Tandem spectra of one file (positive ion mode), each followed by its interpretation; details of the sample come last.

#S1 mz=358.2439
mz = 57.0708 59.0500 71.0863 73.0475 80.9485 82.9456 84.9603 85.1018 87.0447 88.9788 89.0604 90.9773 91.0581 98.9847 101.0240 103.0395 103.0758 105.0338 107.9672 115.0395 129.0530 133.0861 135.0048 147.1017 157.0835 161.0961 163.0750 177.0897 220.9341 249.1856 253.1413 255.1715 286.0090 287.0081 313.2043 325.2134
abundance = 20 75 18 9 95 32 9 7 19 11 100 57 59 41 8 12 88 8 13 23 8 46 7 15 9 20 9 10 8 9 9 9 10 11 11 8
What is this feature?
By mass alone: 115.0395 C5H7O3+, 103.0758 C5H11O2+, 103.0395 C4H7O3+, 101.0240 C4H5O3+, 89.0604 C4H9O2+, 87.0447 C4H7O2+, 85.1018 C6H13+, 71.0863 C5H11+, 59.0500 C3H7O+. tR 150 s.

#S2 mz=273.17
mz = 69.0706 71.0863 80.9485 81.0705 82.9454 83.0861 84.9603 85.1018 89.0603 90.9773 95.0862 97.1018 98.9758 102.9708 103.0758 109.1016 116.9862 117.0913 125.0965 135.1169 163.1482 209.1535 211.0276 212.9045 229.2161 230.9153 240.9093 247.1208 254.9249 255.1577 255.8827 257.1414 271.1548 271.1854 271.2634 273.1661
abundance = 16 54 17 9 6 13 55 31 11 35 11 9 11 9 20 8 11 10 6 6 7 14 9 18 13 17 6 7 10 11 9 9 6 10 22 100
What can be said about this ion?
By mass alone: 135.1169 C10H15+, 125.0965 C8H13O+, 117.0913 C6H13O2+, 109.1016 C8H13+, 103.0758 C5H11O2+, 97.1018 C7H13+, 95.0862 C7H11+, 89.0603 C4H9O2+, 85.1018 C6H13+, 83.0861 C6H11+, 81.0705 C6H9+, 71.0863 C5H11+, 69.0706 C5H9+. tR 155 s.

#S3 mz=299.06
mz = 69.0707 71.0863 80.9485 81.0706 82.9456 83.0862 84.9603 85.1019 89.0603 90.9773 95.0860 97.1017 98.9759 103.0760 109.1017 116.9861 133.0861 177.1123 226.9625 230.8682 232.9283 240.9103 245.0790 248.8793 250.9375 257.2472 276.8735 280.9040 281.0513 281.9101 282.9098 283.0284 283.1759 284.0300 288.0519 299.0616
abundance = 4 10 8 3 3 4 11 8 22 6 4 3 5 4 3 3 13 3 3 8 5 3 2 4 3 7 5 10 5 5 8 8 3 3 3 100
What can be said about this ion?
By mass alone: 109.1017 C8H13+, 103.0760 C5H11O2+, 97.1017 C7H13+, 95.0860 C7H11+, 89.0603 C4H9O2+, 85.1019 C6H13+, 83.0862 C6H11+, 81.0706 C6H9+, 71.0863 C5H11+, 69.0707 C5H9+. tR 155 s.

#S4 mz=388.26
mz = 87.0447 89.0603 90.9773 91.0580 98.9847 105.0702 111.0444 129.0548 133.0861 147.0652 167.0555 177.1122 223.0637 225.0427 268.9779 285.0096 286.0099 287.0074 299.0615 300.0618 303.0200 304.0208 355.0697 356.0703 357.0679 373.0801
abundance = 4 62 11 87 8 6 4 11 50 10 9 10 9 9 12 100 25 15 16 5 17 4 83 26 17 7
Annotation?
By mass alone: 129.0548 C6H9O3+, 105.0702 C8H9+, 89.0603 C4H9O2+. tR 161 s.

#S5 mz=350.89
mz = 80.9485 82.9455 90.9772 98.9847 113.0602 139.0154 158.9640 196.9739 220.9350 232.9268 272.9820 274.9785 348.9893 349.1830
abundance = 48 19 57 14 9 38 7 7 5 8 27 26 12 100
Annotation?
Likely inorganic or metal-containing ion. tR 157 s.

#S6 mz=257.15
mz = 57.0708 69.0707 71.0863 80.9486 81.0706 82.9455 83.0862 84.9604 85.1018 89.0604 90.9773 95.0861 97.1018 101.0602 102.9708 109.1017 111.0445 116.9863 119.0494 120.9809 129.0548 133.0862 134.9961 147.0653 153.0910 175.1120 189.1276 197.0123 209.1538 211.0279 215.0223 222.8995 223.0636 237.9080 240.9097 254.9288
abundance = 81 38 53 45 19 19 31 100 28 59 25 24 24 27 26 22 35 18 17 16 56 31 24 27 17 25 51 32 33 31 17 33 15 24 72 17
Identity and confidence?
By mass alone: 129.0548 C6H9O3+, 111.0445 C6H7O2+, 109.1017 C8H13+, 101.0602 C5H9O2+, 97.1018 C7H13+, 95.0861 C7H11+, 89.0604 C4H9O2+, 85.1018 C6H13+, 83.0862 C6H11+, 81.0706 C6H9+, 71.0863 C5H11+, 69.0707 C5H9+. tR 152 s.

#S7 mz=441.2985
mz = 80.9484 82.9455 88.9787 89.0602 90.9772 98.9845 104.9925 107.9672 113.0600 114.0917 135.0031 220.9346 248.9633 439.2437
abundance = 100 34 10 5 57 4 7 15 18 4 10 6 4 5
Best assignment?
By mass alone: 113.0600 C6H9O2+, 89.0602 C4H9O2+. tR 151 s.

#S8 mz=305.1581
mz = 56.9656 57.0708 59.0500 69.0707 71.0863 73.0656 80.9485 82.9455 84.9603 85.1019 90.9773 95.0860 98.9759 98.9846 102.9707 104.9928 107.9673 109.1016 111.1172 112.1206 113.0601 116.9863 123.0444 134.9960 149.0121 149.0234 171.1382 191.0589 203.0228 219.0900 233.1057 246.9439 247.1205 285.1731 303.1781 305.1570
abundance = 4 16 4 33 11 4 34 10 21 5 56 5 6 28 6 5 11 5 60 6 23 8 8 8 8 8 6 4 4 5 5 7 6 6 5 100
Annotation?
By mass alone: 123.0444 C7H7O2+, 113.0601 C6H9O2+, 111.1172 C8H15+, 109.1016 C8H13+, 95.0860 C7H11+, 85.1019 C6H13+, 73.0656 C4H9O+, 71.0863 C5H11+, 69.0707 C5H9+, 59.0500 C3H7O+. tR 152 s.

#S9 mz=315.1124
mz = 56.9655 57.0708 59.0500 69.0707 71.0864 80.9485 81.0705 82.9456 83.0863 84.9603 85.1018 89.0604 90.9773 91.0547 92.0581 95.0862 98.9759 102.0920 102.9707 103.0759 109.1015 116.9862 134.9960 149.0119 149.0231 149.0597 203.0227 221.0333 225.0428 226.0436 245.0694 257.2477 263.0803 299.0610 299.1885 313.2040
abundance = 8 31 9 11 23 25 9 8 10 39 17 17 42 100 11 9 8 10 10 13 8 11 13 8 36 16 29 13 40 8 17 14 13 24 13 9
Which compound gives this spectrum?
By mass alone: 109.1015 C8H13+, 103.0759 C5H11O2+, 102.0920 C5H12NO+, 95.0862 C7H11+, 91.0547 C7H7+, 89.0604 C4H9O2+, 85.1018 C6H13+, 83.0863 C6H11+, 81.0705 C6H9+, 71.0864 C5H11+, 69.0707 C5H9+. tR 155 s.

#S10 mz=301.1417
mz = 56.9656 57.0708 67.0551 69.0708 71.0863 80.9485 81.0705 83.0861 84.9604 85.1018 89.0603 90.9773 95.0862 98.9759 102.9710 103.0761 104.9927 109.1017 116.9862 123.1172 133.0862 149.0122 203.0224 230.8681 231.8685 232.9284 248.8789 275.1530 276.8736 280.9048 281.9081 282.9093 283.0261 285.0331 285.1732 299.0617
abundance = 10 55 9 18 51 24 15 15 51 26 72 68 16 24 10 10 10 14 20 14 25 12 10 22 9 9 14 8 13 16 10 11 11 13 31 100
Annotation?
By mass alone: 123.1172 C9H15+, 109.1017 C8H13+, 103.0761 C5H11O2+, 95.0862 C7H11+, 89.0603 C4H9O2+, 85.1018 C6H13+, 83.0861 C6H11+, 81.0705 C6H9+, 71.0863 C5H11+, 69.0708 C5H9+, 67.0551 C5H7+. tR 153 s.

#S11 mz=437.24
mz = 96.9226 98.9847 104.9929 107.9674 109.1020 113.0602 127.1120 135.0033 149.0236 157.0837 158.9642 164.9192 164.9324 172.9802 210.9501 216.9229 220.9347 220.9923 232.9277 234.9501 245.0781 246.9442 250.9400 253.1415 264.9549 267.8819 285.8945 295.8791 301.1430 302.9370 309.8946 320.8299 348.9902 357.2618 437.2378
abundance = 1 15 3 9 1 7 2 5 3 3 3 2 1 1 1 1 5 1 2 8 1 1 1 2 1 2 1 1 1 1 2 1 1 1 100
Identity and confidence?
By mass alone: 127.1120 C8H15O+, 113.0602 C6H9O2+, 109.1020 C8H13+. tR 163 s.

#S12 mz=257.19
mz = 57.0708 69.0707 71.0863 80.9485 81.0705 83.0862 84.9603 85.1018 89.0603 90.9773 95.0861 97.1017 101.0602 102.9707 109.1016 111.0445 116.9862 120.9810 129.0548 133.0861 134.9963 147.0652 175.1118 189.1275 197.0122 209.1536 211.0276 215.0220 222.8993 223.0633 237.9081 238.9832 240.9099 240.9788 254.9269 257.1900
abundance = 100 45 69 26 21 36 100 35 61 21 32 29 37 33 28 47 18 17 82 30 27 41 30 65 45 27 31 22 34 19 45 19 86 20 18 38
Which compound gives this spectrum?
By mass alone: 109.1016 C8H13+, 97.1017 C7H13+, 95.0861 C7H11+, 85.1018 C6H13+, 83.0862 C6H11+, 81.0705 C6H9+, 71.0863 C5H11+, 69.0707 C5H9+. tR 156 s.

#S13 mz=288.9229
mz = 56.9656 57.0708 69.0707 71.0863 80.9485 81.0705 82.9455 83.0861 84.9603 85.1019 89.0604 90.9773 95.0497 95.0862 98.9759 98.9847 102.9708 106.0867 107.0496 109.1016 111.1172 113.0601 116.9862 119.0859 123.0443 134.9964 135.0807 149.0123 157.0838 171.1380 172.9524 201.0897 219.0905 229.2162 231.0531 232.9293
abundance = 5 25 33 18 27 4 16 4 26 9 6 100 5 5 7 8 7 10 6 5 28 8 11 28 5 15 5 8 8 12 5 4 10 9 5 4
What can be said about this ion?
By mass alone: 85.1019 C6H13+, 71.0863 C5H11+, 69.0707 C5H9+. tR 152 s.

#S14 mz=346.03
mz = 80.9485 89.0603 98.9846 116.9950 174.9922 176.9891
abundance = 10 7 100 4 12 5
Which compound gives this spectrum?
By mass alone: 89.0603 C4H9O2+. tR 160 s.

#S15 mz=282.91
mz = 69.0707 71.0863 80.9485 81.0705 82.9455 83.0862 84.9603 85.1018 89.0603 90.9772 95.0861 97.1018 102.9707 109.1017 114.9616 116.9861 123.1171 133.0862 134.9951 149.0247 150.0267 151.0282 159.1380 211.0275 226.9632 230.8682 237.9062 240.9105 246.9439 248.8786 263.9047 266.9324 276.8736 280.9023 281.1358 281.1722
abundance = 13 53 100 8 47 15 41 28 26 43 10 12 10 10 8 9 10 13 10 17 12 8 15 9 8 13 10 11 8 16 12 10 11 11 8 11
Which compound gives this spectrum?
By mass alone: 81.0705 C6H9+, 71.0863 C5H11+, 69.0707 C5H9+. tR 157 s.

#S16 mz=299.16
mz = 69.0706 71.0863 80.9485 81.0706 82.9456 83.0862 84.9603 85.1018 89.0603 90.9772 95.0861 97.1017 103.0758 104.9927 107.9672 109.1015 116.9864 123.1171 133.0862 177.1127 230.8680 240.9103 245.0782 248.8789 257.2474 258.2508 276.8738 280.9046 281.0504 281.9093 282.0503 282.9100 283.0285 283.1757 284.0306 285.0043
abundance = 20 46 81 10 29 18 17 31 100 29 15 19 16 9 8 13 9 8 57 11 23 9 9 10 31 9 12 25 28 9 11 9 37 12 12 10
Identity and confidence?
By mass alone: 123.1171 C9H15+, 109.1015 C8H13+, 103.0758 C5H11O2+, 97.1017 C7H13+, 95.0861 C7H11+, 89.0603 C4H9O2+, 85.1018 C6H13+, 83.0862 C6H11+, 81.0706 C6H9+, 71.0863 C5H11+, 69.0706 C5H9+. tR 151 s.

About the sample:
Organism or sample type: Entotheonella (enriched from Theonella swinhoei)
Mass spectrometer: Q Exactive
Data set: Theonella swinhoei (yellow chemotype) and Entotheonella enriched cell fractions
